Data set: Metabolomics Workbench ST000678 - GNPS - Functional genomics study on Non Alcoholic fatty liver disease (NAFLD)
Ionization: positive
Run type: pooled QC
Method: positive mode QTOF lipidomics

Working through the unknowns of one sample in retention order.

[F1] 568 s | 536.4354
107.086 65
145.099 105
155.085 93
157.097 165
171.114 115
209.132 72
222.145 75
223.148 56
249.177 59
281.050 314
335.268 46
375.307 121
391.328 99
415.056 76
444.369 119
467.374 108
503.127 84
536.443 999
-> Low-mass fragments fit 155.085 C12H11+, 107.086 C8H11+.

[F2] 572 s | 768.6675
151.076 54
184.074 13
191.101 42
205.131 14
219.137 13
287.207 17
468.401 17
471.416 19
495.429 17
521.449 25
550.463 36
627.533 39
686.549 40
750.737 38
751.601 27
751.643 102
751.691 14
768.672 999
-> Precursor loses NH3 to 751.643.

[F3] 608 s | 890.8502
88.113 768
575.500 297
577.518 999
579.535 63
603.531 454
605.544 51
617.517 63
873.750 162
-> Best ion formula, uncertain: C57H112NO5+. This ion alone may not settle the call.

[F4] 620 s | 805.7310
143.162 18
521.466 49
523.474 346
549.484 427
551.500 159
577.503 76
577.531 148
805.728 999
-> Best ion formula, uncertain: C51H97O6+. This ion alone may not settle the call.

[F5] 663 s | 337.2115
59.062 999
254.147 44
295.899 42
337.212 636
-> Best ion formula, uncertain: C18H29N2O4+.

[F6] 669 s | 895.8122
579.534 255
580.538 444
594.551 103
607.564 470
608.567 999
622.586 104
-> Best ion formula, uncertain: C57H108NaO5+. This ion alone may not settle the call.

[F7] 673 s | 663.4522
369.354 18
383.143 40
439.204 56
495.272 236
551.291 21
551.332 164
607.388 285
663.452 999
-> Best ion formula, uncertain: C42H64O4P+. This ion alone may not settle the call.

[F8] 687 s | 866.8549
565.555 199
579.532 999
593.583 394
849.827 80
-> Best ion formula, uncertain: C55H112NO5+.
